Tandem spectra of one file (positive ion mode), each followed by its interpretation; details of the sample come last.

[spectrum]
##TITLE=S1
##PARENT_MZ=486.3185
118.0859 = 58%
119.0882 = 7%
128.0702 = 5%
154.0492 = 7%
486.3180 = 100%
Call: Tentative composition C27H45NNaO5+. Another ion of the same compound would help confirm this. Retention 15.1 min.
Peak formulas, by exact mass: 118.0859 C5H12NO2+; 128.0702 C6H10NO2+; 154.0492 C7H8NO3+; 486.3180 precursor

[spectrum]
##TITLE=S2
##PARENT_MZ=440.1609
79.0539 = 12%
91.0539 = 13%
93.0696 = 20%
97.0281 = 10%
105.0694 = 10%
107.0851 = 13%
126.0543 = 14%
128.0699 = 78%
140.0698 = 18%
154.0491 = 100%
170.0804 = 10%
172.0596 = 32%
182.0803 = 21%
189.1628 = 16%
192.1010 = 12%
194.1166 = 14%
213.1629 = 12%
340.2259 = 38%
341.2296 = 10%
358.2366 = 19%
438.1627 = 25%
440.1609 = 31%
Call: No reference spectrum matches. Formula: undetermined. Fragments with one fitting formula: 107.0851 C8H11+, 105.0694 C8H9+, 93.0696 C7H9+, 91.0539 C7H7+, 79.0539 C6H7+. Retention 14.8 min.

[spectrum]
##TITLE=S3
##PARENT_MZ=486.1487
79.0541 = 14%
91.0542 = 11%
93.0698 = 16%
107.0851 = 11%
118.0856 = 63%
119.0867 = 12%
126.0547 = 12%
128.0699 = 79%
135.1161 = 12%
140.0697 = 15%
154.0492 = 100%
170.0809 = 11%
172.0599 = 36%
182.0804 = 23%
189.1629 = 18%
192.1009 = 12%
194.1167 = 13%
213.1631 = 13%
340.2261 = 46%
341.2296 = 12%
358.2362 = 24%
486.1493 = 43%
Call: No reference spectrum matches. Formula: undetermined. Fragments with one fitting formula: 170.0809 C8H12NO3+, 135.1161 C10H15+, 126.0547 C6H8NO2+, 118.0856 C5H12NO2+, 107.0851 C8H11+, 93.0698 C7H9+, 91.0542 C7H7+, 79.0541 C6H7+. Retention 15.2 min.

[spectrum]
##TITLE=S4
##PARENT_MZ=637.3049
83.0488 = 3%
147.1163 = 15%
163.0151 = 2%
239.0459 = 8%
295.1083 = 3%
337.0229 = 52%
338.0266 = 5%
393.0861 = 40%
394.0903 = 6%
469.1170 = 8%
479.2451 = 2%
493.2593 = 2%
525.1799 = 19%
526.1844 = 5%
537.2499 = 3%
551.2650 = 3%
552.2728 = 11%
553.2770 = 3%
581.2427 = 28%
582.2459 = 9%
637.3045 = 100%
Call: Tentative composition C33H51O8P2+. Retention 15.0 min.
Peak formulas, by exact mass: 83.0488 C5H7O+; 147.1163 C11H15+; 163.0151 C5H8O4P+; 239.0459 C11H12O4P+; 295.1083 C15H20O4P+; 337.0229 C11H15O8P2+; 393.0861 C15H23O8P2+; 469.1170 C21H27O8P2+; 479.2451 C26H41O4P2+; 525.1799 C25H35O8P2+; 537.2499 C28H43O6P2+; 551.2650 C29H45O6P2+ (loss of C4H6O2); 581.2427 C29H43O8P2+ (loss of C4H8); 637.3045 precursor
Chance of each structure for C33H50O8P2 [M+H]+: CC(C)(C)c1ccc(OP2(=O)OCC3(CO2)COP(=O)(Oc2ccc(C(C)(C)C)cc2C(C)(C)C)OC3)c(C(C)(C)C)c1: 0.47; other: 0.53

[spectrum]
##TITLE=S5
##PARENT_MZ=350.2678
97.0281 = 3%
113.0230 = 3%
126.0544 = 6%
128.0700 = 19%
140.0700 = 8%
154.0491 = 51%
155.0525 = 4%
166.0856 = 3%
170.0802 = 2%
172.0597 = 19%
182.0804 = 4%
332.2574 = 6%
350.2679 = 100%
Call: C21H36NO3+; most likely C21H35NO3 as [M+H]+. No structure assigned. Retention 15.5 min.
Peak formulas, by exact mass: 97.0281 C5H5O2+; 113.0230 C5H5O3+; 126.0544 C6H8NO2+; 128.0700 C6H10NO2+; 140.0700 C7H10NO2+; 154.0491 C7H8NO3+; 166.0856 C9H12NO2+; 170.0802 C8H12NO3+; 182.0804 C9H12NO3+; 332.2574 C21H34NO2+ (loss of H2O); 350.2679 precursor

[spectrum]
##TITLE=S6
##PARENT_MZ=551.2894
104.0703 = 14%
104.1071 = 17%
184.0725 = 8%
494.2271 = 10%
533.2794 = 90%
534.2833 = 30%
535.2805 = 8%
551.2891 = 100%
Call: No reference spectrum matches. Candidate ion formulas, none certain: C35H39N2O4+ 0.86. The first would be C35H38N2O4 as [M+H]+. If C35H39N2O4+: main product ions: 533.2794 C35H37N2O3+, 104.1071 C5H14NO+, 104.0703 C4H10NO2+. Neutral losses: H2O to 533.2794. Retention 14.4 min.

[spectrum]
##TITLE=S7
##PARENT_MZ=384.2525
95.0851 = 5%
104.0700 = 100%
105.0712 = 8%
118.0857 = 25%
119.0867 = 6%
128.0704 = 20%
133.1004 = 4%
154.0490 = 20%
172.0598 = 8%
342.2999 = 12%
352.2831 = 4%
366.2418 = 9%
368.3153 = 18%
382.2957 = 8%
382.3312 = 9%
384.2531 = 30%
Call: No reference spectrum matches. Candidate ion formulas, none certain: C24H34NO3+ 0.84. The first would be C24H33NO3 as [M+H]+. If C24H34NO3+: main product ions: 366.2418 C24H32NO2+, 154.0490 C7H8NO3+, 133.1004 C10H13+, 128.0704 C6H10NO2+, 118.0857 C5H12NO2+, 104.0700 C4H10NO2+, 95.0851 C7H11+. Retention 15.2 min.

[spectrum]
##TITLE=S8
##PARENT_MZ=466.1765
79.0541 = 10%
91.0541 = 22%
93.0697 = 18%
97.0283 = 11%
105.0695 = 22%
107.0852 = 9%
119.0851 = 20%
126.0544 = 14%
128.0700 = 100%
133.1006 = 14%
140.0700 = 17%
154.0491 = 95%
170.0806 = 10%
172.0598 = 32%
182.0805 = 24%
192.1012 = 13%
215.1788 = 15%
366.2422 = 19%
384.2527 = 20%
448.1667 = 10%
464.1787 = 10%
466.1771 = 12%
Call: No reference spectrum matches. Candidate ion formulas, none certain: C22H26F2N3O6+ 0.14. Fragments with one fitting formula: 133.1006 C10H13+, 119.0851 C9H11+, 107.0852 C8H11+, 105.0695 C8H9+, 97.0283 C5H5O2+, 93.0697 C7H9+, 91.0541 C7H7+, 79.0541 C6H7+. Possible markers: 91.0541 (benzyl or tropylium). Retention 15.2 min.

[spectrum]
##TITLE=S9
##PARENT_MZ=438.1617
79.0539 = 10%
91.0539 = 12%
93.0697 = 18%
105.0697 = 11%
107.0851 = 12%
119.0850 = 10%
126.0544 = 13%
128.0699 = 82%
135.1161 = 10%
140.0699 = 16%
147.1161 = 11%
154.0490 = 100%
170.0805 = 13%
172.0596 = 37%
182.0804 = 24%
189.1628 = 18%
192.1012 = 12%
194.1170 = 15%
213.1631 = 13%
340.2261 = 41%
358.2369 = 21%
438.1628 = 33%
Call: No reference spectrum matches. Formula: undetermined. Fragments with one fitting formula: 147.1161 C11H15+, 135.1161 C10H15+, 119.0850 C9H11+, 107.0851 C8H11+, 105.0697 C8H9+, 93.0697 C7H9+, 91.0539 C7H7+, 79.0539 C6H7+. Retention 14.7 min.

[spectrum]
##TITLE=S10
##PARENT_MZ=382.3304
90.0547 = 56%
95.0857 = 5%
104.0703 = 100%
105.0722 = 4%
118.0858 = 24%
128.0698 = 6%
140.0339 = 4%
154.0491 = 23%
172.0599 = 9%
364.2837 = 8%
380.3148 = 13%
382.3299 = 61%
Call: A weak lead: FA 20:1 amide of alanine, C23H43NO3, [M+H]+. Retention 15.6 min.
Peak formulas, by exact mass: 90.0547 C3H8NO2+; 95.0857 C7H11+; 104.0703 C4H10NO2+; 118.0858 C5H12NO2+; 128.0698 C6H10NO2+; 382.3299 precursor

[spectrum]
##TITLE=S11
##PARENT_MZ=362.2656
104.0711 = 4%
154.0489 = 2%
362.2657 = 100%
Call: C20H37NNaO3+; most likely C20H37NO3 as [M+Na]+. No structure assigned. Another ion of the same compound would help confirm this. Retention 14.3 min.
Peak formulas, by exact mass: 104.0711 C4H10NO2+; 362.2657 precursor

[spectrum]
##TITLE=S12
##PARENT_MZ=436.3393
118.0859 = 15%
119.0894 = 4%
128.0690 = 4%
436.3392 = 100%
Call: C24H47NNaO4+; most likely C24H47NO4 as [M+Na]+. No structure assigned. Class: Carboxylic acids and derivatives. Another ion of the same compound would help confirm this. Retention 16.1 min.
Peak formulas, by exact mass: 118.0859 C5H12NO2+; 436.3392 precursor

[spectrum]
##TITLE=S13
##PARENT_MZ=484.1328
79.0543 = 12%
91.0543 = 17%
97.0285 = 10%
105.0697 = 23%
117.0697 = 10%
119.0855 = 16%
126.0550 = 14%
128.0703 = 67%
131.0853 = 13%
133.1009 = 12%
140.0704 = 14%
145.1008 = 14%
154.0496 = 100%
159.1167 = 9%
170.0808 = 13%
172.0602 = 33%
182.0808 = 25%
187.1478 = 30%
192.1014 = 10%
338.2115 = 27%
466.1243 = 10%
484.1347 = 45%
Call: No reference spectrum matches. Candidate ion formulas, none certain: C23H22N3O9+ 0.20. Fragments with one fitting formula: 170.0808 C8H12NO3+, 159.1167 C12H15+, 154.0496 C7H8NO3+, 145.1008 C11H13+, 140.0704 C7H10NO2+, 133.1009 C10H13+, 131.0853 C10H11+, 128.0703 C6H10NO2+, 126.0550 C6H8NO2+, 119.0855 C9H11+, 117.0697 C9H9+, 105.0697 C8H9+, 97.0285 C5H5O2+, 91.0543 C7H7+, 79.0543 C6H7+. Possible markers: 91.0543 (benzyl or tropylium). Retention 14.6 min.

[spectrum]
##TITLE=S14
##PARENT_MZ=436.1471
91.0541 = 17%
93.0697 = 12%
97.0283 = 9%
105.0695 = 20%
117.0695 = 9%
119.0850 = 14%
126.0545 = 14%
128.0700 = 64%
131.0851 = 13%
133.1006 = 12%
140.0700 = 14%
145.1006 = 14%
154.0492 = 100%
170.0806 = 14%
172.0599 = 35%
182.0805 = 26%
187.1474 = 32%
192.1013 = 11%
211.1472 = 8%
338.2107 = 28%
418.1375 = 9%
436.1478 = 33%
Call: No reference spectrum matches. Candidate ion formulas, none certain: C16H27N3O9P+ 0.48; C23H22N3O6+ 0.11; C21H23N3NaO6+ 0.09. Fragments with one fitting formula: 145.1006 C11H13+, 133.1006 C10H13+, 131.0851 C10H11+, 119.0850 C9H11+, 117.0695 C9H9+, 105.0695 C8H9+, 97.0283 C5H5O2+, 93.0697 C7H9+, 91.0541 C7H7+. Possible markers: 91.0541 (benzyl or tropylium). Retention 14.1 min.

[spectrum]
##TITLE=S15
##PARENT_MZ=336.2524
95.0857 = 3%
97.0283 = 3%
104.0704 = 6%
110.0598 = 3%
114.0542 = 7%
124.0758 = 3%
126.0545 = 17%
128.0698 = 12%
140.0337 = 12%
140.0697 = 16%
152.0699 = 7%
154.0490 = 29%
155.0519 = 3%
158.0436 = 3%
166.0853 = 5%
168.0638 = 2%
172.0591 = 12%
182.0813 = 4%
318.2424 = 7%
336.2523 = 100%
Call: C20H34NO3+; most likely C20H33NO3 as [M+H]+. No structure assigned. Retention 15.4 min.
Peak formulas, by exact mass: 95.0857 C7H11+; 97.0283 C5H5O2+; 104.0704 C4H10NO2+; 110.0598 C6H8NO+; 114.0542 C5H8NO2+; 124.0758 C7H10NO+; 126.0545 C6H8NO2+; 128.0698 C6H10NO2+; 140.0337 C6H6NO3+; 140.0697 C7H10NO2+; 152.0699 C8H10NO2+; 154.0490 C7H8NO3+; 166.0853 C9H12NO2+; 182.0813 C9H12NO3+; 318.2424 C20H32NO2+ (loss of H2O); 336.2523 precursor

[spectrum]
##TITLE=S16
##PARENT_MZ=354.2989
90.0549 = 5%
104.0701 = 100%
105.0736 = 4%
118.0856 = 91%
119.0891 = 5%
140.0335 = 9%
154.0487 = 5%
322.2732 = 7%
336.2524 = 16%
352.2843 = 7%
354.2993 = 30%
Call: A weak lead: FA 18:1 amide of alanine, C21H39NO3, [M+H]+. Retention 14.8 min.
Peak formulas, by exact mass: 90.0549 C3H8NO2+; 104.0701 C4H10NO2+; 118.0856 C5H12NO2+; 322.2732 C20H36NO2+ (loss of CH4O); 354.2993 precursor

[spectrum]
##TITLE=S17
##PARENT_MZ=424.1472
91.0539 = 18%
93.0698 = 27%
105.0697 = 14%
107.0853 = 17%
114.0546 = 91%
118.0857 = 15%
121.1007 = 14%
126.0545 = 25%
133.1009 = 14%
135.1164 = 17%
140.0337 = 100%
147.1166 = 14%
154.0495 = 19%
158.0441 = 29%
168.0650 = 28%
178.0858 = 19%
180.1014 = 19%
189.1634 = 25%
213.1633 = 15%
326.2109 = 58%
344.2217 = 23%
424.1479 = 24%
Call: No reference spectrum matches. Formula: undetermined. Fragments with one fitting formula: 154.0495 C7H8NO3+, 147.1166 C11H15+, 140.0337 C6H6NO3+, 135.1164 C10H15+, 133.1009 C10H13+, 121.1007 C9H13+, 118.0857 C5H12NO2+, 114.0546 C5H8NO2+, 107.0853 C8H11+, 105.0697 C8H9+, 93.0698 C7H9+, 91.0539 C7H7+. Possible markers: 91.0539 (benzyl or tropylium). Retention 14.1 min.

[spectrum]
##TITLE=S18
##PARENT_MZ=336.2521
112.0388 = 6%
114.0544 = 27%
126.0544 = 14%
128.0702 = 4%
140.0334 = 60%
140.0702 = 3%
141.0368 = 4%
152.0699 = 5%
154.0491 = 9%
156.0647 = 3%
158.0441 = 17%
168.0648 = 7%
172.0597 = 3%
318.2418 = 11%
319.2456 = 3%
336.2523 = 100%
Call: C20H34NO3+; most likely C20H33NO3 as [M+H]+. No structure assigned. Retention 14.8 min.
Peak formulas, by exact mass: 112.0388 C5H6NO2+; 114.0544 C5H8NO2+; 126.0544 C6H8NO2+; 128.0702 C6H10NO2+; 140.0334 C6H6NO3+; 140.0702 C7H10NO2+; 152.0699 C8H10NO2+; 154.0491 C7H8NO3+; 156.0647 C7H10NO3+; 168.0648 C8H10NO3+; 318.2418 C20H32NO2+ (loss of H2O); 336.2523 precursor

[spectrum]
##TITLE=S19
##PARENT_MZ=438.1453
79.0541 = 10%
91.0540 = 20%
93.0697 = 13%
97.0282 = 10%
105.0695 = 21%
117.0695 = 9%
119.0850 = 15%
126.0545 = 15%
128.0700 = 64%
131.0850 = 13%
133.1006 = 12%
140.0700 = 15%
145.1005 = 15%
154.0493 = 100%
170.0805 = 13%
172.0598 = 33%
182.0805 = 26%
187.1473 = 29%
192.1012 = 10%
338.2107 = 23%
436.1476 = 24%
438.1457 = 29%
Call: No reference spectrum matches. Candidate ion formulas, none certain: C24H25NO5P+ 0.34. Fragments with one fitting formula: 145.1005 C11H13+, 133.1006 C10H13+, 131.0850 C10H11+, 119.0850 C9H11+, 117.0695 C9H9+, 105.0695 C8H9+, 97.0282 C5H5O2+, 93.0697 C7H9+, 91.0540 C7H7+, 79.0541 C6H7+. Possible markers: 91.0540 (benzyl or tropylium). Retention 14.1 min.

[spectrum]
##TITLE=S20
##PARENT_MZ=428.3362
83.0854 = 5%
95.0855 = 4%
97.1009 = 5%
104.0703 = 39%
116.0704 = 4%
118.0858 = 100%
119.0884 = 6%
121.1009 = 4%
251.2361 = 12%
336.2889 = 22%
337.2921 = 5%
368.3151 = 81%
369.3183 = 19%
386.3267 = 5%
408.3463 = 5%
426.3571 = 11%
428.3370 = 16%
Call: Tentative composition C24H46NO5+. Retention 15.9 min.
Peak formulas, by exact mass: 83.0854 C6H11+; 95.0855 C7H11+; 97.1009 C7H13+; 104.0703 C4H10NO2+; 116.0704 C5H10NO2+; 118.0858 C5H12NO2+; 121.1009 C9H13+; 251.2361 C17H31O+; 336.2889 C21H38NO2+ (loss of C3H8O3); 368.3151 C22H42NO3+ (loss of C2H4O2); 386.3267 C22H44NO4+ (loss of C2H2O); 428.3370 precursor

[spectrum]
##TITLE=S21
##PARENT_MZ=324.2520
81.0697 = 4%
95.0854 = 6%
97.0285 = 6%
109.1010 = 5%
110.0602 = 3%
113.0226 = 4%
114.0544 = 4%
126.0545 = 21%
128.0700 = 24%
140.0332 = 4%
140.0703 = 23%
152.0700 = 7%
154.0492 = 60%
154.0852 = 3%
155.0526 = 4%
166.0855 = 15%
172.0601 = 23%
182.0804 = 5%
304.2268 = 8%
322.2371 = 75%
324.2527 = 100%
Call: C19H34NO3+; most likely C19H33NO3 as [M+H]+. No structure assigned. Class: Pyrrolidines. Retention 14.1 min.
Peak formulas, by exact mass: 81.0697 C6H9+; 95.0854 C7H11+; 97.0285 C5H5O2+; 109.1010 C8H13+; 110.0602 C6H8NO+; 113.0226 C5H5O3+; 114.0544 C5H8NO2+; 126.0545 C6H8NO2+; 128.0700 C6H10NO2+; 140.0332 C6H6NO3+; 140.0703 C7H10NO2+; 152.0700 C8H10NO2+; 154.0492 C7H8NO3+; 154.0852 C8H12NO2+; 166.0855 C9H12NO2+; 182.0804 C9H12NO3+; 324.2527 precursor
Chance of each structure for C19H33NO3 [M+H]+: Melophlin O, CCC(C)CCCCCCCCC(O)=C1C(=O)C(C)N(C)C1=O: 0.15; Melophlin N, CC(C)CCCCCCCCCC(O)=C1C(=O)C(C)N(C)C1=O: 0.12; Melophlin C, CCCCCCCC(C)CCCC(O)=C1C(=O)C(C)N(C)C1=O: 0.09; melophlin B, CCCCCCCCC(C)CCC(O)=C1C(=O)C(C)N(C)C1=O: 0.06; other: 0.58

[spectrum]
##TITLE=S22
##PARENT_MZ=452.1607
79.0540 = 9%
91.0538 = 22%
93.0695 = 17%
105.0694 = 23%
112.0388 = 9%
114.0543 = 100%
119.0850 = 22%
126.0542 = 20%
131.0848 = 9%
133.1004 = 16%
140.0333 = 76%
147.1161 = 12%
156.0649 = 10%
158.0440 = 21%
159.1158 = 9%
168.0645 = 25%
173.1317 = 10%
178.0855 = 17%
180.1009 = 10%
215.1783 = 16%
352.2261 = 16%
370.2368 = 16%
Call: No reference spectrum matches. Candidate ion formulas, none certain: C25H27NO5P+ 0.32. Fragments with one fitting formula: 173.1317 C13H17+, 159.1158 C12H15+, 147.1161 C11H15+, 140.0333 C6H6NO3+, 133.1004 C10H13+, 131.0848 C10H11+, 119.0850 C9H11+, 114.0543 C5H8NO2+, 112.0388 C5H6NO2+, 105.0694 C8H9+, 93.0695 C7H9+, 91.0538 C7H7+, 79.0540 C6H7+. Possible markers: 91.0538 (benzyl or tropylium). Retention 14.6 min.

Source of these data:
Organism or sample type: Melophlus (sponge)
Preparation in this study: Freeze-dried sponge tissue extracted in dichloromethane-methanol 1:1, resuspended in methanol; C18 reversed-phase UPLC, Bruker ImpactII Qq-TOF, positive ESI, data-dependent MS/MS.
Material: frozen sponge tissue
Setting: Guam
Extract: dichloromethane-methanol (1:1)
Method: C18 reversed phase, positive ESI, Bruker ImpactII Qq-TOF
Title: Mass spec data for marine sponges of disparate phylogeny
